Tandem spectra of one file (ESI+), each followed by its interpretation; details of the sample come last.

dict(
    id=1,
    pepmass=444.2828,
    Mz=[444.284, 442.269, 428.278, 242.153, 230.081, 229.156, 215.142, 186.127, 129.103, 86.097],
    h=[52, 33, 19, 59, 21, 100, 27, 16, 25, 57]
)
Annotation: Best ion formula, uncertain: C20H38N5O6+. Retention 2.4 min.
Annotated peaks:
- 86.097 C5H12N+
- 129.103 C6H13N2O+
- 215.142 C10H19N2O3+
- 229.156 C11H21N2O3+
- 444.284 precursor

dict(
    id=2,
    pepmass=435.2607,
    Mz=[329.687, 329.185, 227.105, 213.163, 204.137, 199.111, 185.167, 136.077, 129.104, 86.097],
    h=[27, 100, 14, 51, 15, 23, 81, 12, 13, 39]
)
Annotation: Low-mass fragments fit 86.097 C5H12N+. Often a marker: 86.097 (leucine or isoleucine immonium); isomers are possible. Retention 2.4 min.

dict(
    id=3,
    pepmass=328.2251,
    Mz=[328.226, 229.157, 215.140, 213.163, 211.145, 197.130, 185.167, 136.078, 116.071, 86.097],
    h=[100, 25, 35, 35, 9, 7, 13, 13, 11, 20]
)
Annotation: [M+H]+ of C16H29N3O4; a weak lead is Ile-Pro-Val, CCC(C)C(N)C(=O)N1CCCC1C(=O)NC(C(=O)O)C(C)C or something close to it. Retention 2.3 min.
Annotated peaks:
- 86.097 C5H12N+
- 116.071 C5H10NO2+
- 136.078 C8H10NO+
- 185.167 C10H21N2O+
- 197.130 C10H17N2O2+
- 211.145 C11H19N2O2+
- 213.163 C11H21N2O2+
- 215.140 C10H19N2O3+
- 229.157 C11H21N2O3+ loss of C5H9NO
- 328.226 precursor
Structure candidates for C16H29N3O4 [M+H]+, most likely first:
- Ile-Pro-Val, CCC(C)C(N)C(=O)N1CCCC1C(=O)NC(C(=O)O)C(C)C (0.14)
- Leu-Pro-Val, CC(C)CC(N)C(=O)N1CCCC1C(=O)NC(C(=O)O)C(C)C (0.06)
- Leu-Val-Pro, CC(C)CC(N)C(=O)NC(C(=O)N1CCCC1C(=O)O)C(C)C (0.03)
- other (0.77)

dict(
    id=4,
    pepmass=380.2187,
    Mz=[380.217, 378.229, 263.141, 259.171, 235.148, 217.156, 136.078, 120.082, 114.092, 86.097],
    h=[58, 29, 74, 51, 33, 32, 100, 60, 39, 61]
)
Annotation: Best ion formula, uncertain: C19H30N3O5+. This scan alone may not settle the call. Retention 2.3 min.
Annotated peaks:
- 86.097 C5H12N+
- 114.092 C6H12NO+
- 120.082 C8H10N+
- 136.078 C8H10NO+
- 217.156 C10H21N2O3+
- 259.171 C17H23O2+
- 263.141 C14H19N2O3+
- 380.217 precursor
Structure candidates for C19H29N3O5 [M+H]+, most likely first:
- Leu-Phe-Thr, CC(C)CC(N)C(=O)NC(Cc1ccccc1)C(=O)NC(C(=O)O)C(C)O (0.11)
- Ile-Phe-Thr, CCC(C)C(N)C(=O)NC(Cc1ccccc1)C(=O)NC(C(=O)O)C(C)O (0.06)
- Phe-Ile-Thr, CCC(C)C(NC(=O)C(N)Cc1ccccc1)C(=O)NC(C(=O)O)C(C)O (0.06)
- Leu-Thr-Phe, CC(C)CC(N)C(=O)NC(C(=O)NC(Cc1ccccc1)C(=O)O)C(C)O (0.04)
- other (0.73)

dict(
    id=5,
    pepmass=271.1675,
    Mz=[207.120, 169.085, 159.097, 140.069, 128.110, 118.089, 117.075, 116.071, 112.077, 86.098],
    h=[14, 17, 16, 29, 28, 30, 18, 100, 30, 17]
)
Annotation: Low-mass fragments fit 116.071 C5H10NO2+, 86.098 C5H12N+. Often a marker: 86.098 (leucine or isoleucine immonium); isomers are possible. Retention 2.7 min.

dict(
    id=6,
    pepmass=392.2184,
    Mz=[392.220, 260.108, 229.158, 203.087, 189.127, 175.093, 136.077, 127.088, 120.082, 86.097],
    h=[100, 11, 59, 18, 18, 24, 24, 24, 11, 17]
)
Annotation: Likely formula C20H29N3O5 ([M+H]+, ion C20H30N3O5+). This scan alone may not settle the call. Retention 2.5 min.
Annotated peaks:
- 86.097 C5H12N+
- 120.082 C8H10N+
- 127.088 C6H11N2O+
- 136.077 C8H10NO+
- 189.127 C13H17O+
- 203.087 C16H11+
- 260.108 C18H14NO+
- 392.220 precursor
Structure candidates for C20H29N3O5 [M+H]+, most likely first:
- Tyr-Pro-Ile, CCC(C)C(NC(=O)C1CCCN1C(=O)C(N)Cc1ccc(O)cc1)C(=O)O (0.17)
- Tyr-Pro-Leu, CC(C)CC(NC(=O)C1CCCN1C(=O)C(N)Cc1ccc(O)cc1)C(=O)O (0.05)
- Leu-Tyr-Pro, CC(C)CC(N)C(=O)NC(Cc1ccc(O)cc1)C(=O)N1CCCC1C(=O)O (0.04)
- Tyr-Leu-Pro, CC(C)CC(NC(=O)C(N)Cc1ccc(O)cc1)C(=O)N1CCCC1C(=O)O (0.03)
- Ile-Tyr-Pro, CCC(C)C(N)C(=O)NC(Cc1ccc(O)cc1)C(=O)N1CCCC1C(=O)O (0.03)
- other (0.68)

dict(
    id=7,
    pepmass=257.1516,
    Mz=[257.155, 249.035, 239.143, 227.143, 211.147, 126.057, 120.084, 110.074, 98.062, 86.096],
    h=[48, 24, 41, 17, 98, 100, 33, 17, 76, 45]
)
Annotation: Best ion formula, uncertain: C12H21N2O4+. Likely class: Carboxylic acids and derivatives. Retention 2.5 min.
Annotated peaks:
- 86.096 C5H12N+
- 98.062 C5H8NO+
- 126.057 C6H8NO2+
- 211.147 C11H19N2O2+ loss of CH2O2
- 227.143 C11H19N2O3+ loss of CH2O
- 239.143 C12H19N2O3+ loss of H2O

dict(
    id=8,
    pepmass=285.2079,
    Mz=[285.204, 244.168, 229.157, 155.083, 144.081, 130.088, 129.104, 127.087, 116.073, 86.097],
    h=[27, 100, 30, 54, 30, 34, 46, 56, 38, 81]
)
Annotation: Low-mass fragments fit 86.097 C5H12N+. Often a marker: 86.097 (leucine or isoleucine immonium); isomers are possible. Retention 2.3 min.

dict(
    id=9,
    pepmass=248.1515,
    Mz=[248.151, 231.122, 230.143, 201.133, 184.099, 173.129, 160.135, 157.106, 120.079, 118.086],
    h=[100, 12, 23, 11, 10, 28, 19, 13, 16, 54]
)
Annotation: Best ion formula, uncertain: C11H22NO5+. This scan alone may not settle the call. Retention 2.6 min.
Annotated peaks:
- 118.086 C5H12NO2+
- 160.135 C8H18NO2+ loss of C3H4O3
- 184.099 C9H14NO3+ loss of C2H8O2
- 231.122 C11H19O5+ loss of NH3
- 248.151 precursor

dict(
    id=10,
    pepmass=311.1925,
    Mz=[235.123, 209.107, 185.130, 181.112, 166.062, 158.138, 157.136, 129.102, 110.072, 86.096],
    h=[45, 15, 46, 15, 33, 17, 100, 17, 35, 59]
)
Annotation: Low-mass fragments fit 157.136 C8H17N2O+, 86.096 C5H12N+. Often a marker: 86.096 (leucine or isoleucine immonium); isomers are possible. Retention 2.5 min.

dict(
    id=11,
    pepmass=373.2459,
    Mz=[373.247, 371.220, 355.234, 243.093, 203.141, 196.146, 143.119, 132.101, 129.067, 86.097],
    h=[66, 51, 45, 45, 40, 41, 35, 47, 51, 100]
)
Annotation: Best ion formula, uncertain: C17H33N4O5+. This scan alone may not settle the call. Retention 2.4 min.
Annotated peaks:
- 86.097 C5H12N+
- 129.067 C5H9N2O2+
- 143.119 C7H15N2O+
- 196.146 C10H18N3O+
- 203.141 C9H19N2O3+
- 355.234 C17H31N4O4+ loss of H2O
- 373.247 precursor
Structure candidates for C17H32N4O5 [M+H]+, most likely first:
- Leu-Gln-Leu, CC(C)CC(N)C(=O)NC(CCC(N)=O)C(=O)NC(CC(C)C)C(=O)O (0.04)
- Gln-Ile-Ile, CCC(C)C(NC(=O)C(NC(=O)C(N)CCC(N)=O)C(C)CC)C(=O)O (0.03)
- Gln-Ile-Leu, CCC(C)C(NC(=O)C(N)CCC(N)=O)C(=O)NC(CC(C)C)C(=O)O (0.03)
- other (0.90)

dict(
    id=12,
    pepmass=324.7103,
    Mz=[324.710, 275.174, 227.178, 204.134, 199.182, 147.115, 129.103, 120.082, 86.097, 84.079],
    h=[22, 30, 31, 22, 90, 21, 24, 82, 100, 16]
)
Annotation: Low-mass fragments fit 86.097 C5H12N+, 84.079 C5H10N+. Often a marker: 86.097 (leucine or isoleucine immonium), 84.079 (lysine or pipecolate immonium); isomers are possible. Retention 2.6 min.

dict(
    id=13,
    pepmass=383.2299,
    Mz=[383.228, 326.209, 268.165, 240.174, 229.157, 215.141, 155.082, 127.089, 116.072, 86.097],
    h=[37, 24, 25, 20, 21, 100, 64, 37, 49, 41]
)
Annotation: Likely formula C18H30N4O5 ([M+H]+, ion C18H31N4O5+). Retention 2.6 min.
Annotated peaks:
- 86.097 C5H12N+
- 116.072 C5H10NO2+
- 127.089 C6H11N2O+
- 155.082 C7H11N2O2+
- 215.141 C10H19N2O3+
- 268.165 C13H22N3O3+
- 326.209 C16H28N3O4+ loss of C2H3NO
- 383.228 precursor

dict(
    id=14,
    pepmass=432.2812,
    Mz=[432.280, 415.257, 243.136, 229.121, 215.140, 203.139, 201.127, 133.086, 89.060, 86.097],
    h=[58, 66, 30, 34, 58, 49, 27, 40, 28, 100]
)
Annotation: Composition C18H42NO10+; not identified further. Likely class: Organooxygen compounds. This scan alone may not settle the call. Retention 2.5 min.
Annotated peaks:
- 89.060 C4H9O2+
- 133.086 C6H13O3+
- 201.127 C14H17O+
- 415.257 C18H39O10+ loss of NH3
- 432.280 precursor

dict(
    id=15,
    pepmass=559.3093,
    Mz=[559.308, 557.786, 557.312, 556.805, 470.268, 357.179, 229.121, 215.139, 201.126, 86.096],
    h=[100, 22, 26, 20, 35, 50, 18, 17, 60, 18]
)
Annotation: Likely formula C24H42N6O9 ([M+H]+, ion C24H43N6O9+). This scan alone may not settle the call. Retention 2.6 min.
Annotated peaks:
- 86.096 C5H12N+
- 201.126 C9H17N2O3+
- 215.139 C10H19N2O3+
- 470.268 C21H36N5O7+ loss of C3H7NO2
- 559.308 precursor

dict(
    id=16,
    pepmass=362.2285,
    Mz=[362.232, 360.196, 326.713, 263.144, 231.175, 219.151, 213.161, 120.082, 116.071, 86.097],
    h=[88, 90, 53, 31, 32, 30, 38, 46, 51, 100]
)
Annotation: Low-mass fragments fit 116.071 C5H10NO2+, 86.097 C5H12N+. Often a marker: 86.097 (leucine or isoleucine immonium); isomers are possible. Retention 2.4 min.

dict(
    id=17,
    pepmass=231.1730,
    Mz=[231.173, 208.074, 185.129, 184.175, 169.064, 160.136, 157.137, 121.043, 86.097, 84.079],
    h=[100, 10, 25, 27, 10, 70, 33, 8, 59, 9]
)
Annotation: Likely formula C11H22N2O3 ([M+H]+, ion C11H23N2O3+). Likely class: Carboxylic acids and derivatives. This scan alone may not settle the call. Retention 2.7 min.
Annotated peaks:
- 86.097 C5H12N+
- 160.136 C8H18NO2+ loss of C3H5NO
- 185.129 C9H17N2O2+ loss of C2H6O
- 231.173 precursor
Structure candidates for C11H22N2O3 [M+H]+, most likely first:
- CCOC(=O)C(CC(C)C)NC(=O)C(C)N (0.30)
- ethyl 2-[[(2S)-2-aminopropanoyl]amino]-3-methylpentanoate, CCOC(=O)C(NC(=O)C(C)N)C(C)CC (0.13)
- other (0.57)

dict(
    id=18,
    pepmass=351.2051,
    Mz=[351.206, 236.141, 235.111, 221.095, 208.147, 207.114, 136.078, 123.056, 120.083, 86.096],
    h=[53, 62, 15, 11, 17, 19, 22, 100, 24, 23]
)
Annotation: Best ion formula, uncertain: C17H27N4O4+. Retention 2.4 min.
Annotated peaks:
- 86.096 C5H12N+
- 120.083 C8H10N+
- 123.056 C6H7N2O+
- 136.078 C8H10NO+
- 207.114 C11H15N2O2+
- 221.095 C11H13N2O3+
- 235.111 C12H15N2O3+
- 236.141 C12H18N3O2+
- 351.206 precursor

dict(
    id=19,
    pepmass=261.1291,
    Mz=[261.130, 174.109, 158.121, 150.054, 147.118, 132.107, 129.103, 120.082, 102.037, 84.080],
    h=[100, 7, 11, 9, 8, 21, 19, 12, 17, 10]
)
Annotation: Best ion formula, uncertain: C11H21N2O3S+. This scan alone may not settle the call. Retention 2.6 min.

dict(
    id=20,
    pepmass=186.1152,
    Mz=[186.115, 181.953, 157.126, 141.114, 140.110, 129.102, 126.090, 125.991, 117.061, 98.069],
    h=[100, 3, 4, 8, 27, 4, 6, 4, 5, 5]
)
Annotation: Best ion formula, uncertain: C9H16NO3+. This scan alone may not settle the call. Retention 2.6 min.

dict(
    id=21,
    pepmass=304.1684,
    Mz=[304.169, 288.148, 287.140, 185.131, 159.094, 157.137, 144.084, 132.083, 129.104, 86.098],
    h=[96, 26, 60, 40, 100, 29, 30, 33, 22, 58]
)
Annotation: Best ion formula, uncertain: C16H22N3O3+. Likely class: Carboxylic acids and derivatives. Retention 2.3 min.
Annotated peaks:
- 86.098 C5H12N+
- 129.104 C6H13N2O+
- 132.083 C9H10N+
- 159.094 C10H11N2+
- 185.131 C9H17N2O2+
- 287.140 C16H19N2O3+ loss of NH3
- 304.169 precursor
Structure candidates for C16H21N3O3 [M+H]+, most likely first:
- tryptophylvaline, CC(C)C(NC(=O)C(N)Cc1c[nH]c2ccccc12)C(=O)O (0.11)
- COC(=O)C(C)(C)NC(=O)C(N)Cc1c[nH]c2ccccc12 (in silico) (0.05)
- Val-trp, CC(C)C(N)C(=O)NC(Cc1c[nH]c2ccccc12)C(=O)O (0.05)
- other (0.79)

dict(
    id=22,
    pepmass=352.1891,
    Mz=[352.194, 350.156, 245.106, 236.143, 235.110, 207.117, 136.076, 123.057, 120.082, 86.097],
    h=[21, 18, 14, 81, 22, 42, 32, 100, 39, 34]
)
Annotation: Best ion formula, uncertain: C17H26N3O5+. Retention 2.4 min.
Annotated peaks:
- 86.097 C5H12N+
- 120.082 C8H10N+
- 123.057 C6H7N2O+
- 136.076 C8H10NO+
- 207.117 C16H15+
- 235.110 C12H15N2O3+
- 236.143 C12H18N3O2+

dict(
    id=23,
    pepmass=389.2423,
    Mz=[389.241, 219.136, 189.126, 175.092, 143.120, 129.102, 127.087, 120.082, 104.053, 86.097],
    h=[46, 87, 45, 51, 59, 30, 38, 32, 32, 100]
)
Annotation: Likely formula C17H32N4O6 ([M+H]+, ion C17H33N4O6+). Retention 2.4 min.
Annotated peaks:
- 86.097 C5H12N+
- 120.082 C8H10N+
- 127.087 C6H11N2O+
- 129.102 C6H13N2O+
- 143.120 C7H15N2O+
- 219.136 C9H19N2O4+
- 389.241 precursor

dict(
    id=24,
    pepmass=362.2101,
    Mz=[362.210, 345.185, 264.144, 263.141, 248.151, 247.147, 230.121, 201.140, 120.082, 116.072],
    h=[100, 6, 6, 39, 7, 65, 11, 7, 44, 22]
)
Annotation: [M+H]+ of C19H27N3O4; a weak lead is Val-Phe-Pro, CC(C)C(N)C(=O)NC(Cc1ccccc1)C(=O)N1CCCC1C(=O)O or something close to it. Retention 2.6 min.
Annotated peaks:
- 116.072 C5H10NO2+
- 120.082 C8H10N+
- 201.140 C13H17N2+
- 230.121 C14H16NO2+
- 247.147 C14H19N2O2+
- 263.141 C14H19N2O3+ loss of C5H9NO
- 345.185 C19H25N2O4+ loss of NH3
- 362.210 precursor

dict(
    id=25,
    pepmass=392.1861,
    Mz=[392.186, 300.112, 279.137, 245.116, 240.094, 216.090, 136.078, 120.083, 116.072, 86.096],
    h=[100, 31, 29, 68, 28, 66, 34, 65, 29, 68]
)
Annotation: Low-mass fragments fit 116.072 C5H10NO2+, 86.096 C5H12N+. Often a marker: 86.096 (leucine or isoleucine immonium); isomers are possible. Retention 2.3 min.

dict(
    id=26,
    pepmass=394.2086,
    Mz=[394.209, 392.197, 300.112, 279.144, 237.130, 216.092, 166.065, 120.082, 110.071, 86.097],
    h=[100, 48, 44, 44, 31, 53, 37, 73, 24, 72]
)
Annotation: Best ion formula, uncertain: C18H28N5O5+. This scan alone may not settle the call. Retention 2.4 min.
Annotated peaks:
- 86.097 C5H12N+
- 110.071 C5H8N3+
- 120.082 C8H10N+
- 166.065 C12H8N+
- 279.144 C13H19N4O3+
- 394.209 precursor

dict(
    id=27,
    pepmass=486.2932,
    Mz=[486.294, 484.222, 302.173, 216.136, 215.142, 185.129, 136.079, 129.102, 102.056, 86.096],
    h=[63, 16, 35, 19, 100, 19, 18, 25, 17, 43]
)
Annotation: Likely formula C22H39N5O7 ([M+H]+, ion C22H40N5O7+). Likely class: Polypeptides. This scan alone may not settle the call. Retention 2.4 min.
Annotated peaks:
- 86.096 C5H12N+
- 102.056 C4H8NO2+
- 129.102 C6H13N2O+
- 185.129 C9H17N2O2+
- 216.136 C9H18N3O3+
- 302.173 C13H24N3O5+
- 486.294 precursor
Structure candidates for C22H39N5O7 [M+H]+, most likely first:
- CC(C)CC(N)C(=O)NC(C)C(=O)NC(CO)C(=O)N1CCCC1C(=O)NC(C(=O)O)C(C)C (in silico) (0.08)
- CC(C)CC(NC(=O)C(C)N)C(=O)NC(CO)C(=O)N1CCCC1C(=O)NC(C(=O)O)C(C)C (in silico) (0.03)
- other (0.89)

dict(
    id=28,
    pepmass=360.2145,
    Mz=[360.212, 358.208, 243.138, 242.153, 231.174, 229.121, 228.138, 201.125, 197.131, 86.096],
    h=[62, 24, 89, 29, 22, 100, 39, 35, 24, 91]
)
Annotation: Likely formula C16H29N3O6 ([M+H]+, ion C16H30N3O6+). Retention 2.3 min.
Annotated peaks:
- 86.096 C5H12N+
- 197.131 C10H17N2O2+
- 201.125 C9H17N2O3+
- 242.153 C11H20N3O3+

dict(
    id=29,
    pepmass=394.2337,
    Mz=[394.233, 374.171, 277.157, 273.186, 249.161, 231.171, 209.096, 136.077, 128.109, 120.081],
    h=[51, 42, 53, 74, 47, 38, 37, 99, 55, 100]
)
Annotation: Likely formula C20H31N3O5 ([M+H]+, ion C20H32N3O5+). This scan alone may not settle the call. Retention 2.6 min.
Annotated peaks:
- 120.081 C8H10N+
- 128.109 C7H14NO+
- 136.077 C8H10NO+
- 231.171 C11H23N2O3+
- 249.161 C14H21N2O2+
- 273.186 C18H25O2+
- 277.157 C15H21N2O3+
- 394.233 precursor

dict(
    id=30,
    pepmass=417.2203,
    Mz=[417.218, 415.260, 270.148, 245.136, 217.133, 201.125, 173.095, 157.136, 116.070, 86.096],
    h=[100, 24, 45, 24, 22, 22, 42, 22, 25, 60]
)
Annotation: Low-mass fragments fit 116.070 C5H10NO2+, 86.096 C5H12N+. Often a marker: 86.096 (leucine or isoleucine immonium); isomers are possible. Retention 2.4 min.

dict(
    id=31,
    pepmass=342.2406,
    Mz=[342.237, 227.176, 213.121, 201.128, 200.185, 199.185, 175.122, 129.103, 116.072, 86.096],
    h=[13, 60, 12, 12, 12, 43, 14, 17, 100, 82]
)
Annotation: Best ion formula, uncertain: C17H32N3O4+. Retention 2.4 min.
Annotated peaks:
- 86.096 C5H12N+
- 116.072 C5H10NO2+
- 129.103 C6H13N2O+
- 175.122 C11H15N2+
- 201.128 C14H17O+
- 227.176 C12H23N2O2+
- 342.237 precursor
Structure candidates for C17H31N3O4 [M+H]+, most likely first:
- Leu-Ile-Pro, CCC(C)C(NC(=O)C(N)CC(C)C)C(=O)N1CCCC1C(=O)O (0.19)
- Ile-Ile-Pro, CCC(C)C(N)C(=O)NC(C(=O)N1CCCC1C(=O)O)C(C)CC (0.13)
- Ile-Leu-Pro, CCC(C)C(N)C(=O)NC(CC(C)C)C(=O)N1CCCC1C(=O)O (0.12)
- Leu-Leu-Pro, CC(C)CC(N)C(=O)NC(CC(C)C)C(=O)N1CCCC1C(=O)O (0.09)
- other (0.47)

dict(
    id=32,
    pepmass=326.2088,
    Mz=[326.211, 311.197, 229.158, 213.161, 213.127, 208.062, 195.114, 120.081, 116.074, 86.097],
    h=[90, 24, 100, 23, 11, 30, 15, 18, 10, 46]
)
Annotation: Likely formula C16H27N3O4 ([M+H]+, ion C16H28N3O4+). Retention 2.5 min.
Annotated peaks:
- 86.097 C5H12N+
- 120.081 C8H10N+
- 195.114 C10H15N2O2+
- 213.127 C15H17O+
- 213.161 C11H21N2O2+
- 229.158 C11H21N2O3+ loss of C5H7NO
- 326.211 precursor
Structure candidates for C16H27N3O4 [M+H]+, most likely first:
- Pro-Pro-Ile, CCC(C)C(NC(=O)C1CCCN1C(=O)C1CCCN1)C(=O)O (0.09)
- Ile-Pro-Pro, CCC(C)C(N)C(=O)N1CCCC1C(=O)N1CCCC1C(=O)O (0.04)
- other (0.87)

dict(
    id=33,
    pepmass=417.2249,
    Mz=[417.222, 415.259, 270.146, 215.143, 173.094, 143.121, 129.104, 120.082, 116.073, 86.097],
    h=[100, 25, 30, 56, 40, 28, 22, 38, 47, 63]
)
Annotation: Candidate ion formulas, none certain: C19H33N2O8+ (score 0.30, explains 90%). Low-mass fragments fit 116.073 C5H10NO2+, 86.097 C5H12N+. Often a marker: 86.097 (leucine or isoleucine immonium); isomers are possible. Retention 2.4 min.

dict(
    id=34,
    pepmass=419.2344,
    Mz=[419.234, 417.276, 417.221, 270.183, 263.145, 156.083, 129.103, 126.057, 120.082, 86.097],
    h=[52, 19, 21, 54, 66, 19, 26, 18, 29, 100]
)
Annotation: Best ion formula, uncertain: C21H31N4O5+. This scan alone may not settle the call. Retention 2.7 min.
Annotated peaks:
- 86.097 C5H12N+
- 120.082 C8H10N+
- 126.057 C6H8NO2+
- 129.103 C6H13N2O+
- 156.083 C11H10N+
- 263.145 C19H19O+
- 270.183 C13H24N3O3+
- 419.234 precursor

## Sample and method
Source: Mus musculus
Instrument: maXis
Study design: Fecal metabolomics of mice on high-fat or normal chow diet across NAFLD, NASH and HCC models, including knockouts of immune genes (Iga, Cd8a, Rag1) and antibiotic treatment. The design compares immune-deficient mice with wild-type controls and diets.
Treatment: high-fat diet
Time: 11 months
Extract: ethanol-water (9:1)
Material: feces
Antibiotics: none
Genotype: Cd8a knockout
Strain: C57Bl/6
Health: NASH, HCC, CD8KO
Method: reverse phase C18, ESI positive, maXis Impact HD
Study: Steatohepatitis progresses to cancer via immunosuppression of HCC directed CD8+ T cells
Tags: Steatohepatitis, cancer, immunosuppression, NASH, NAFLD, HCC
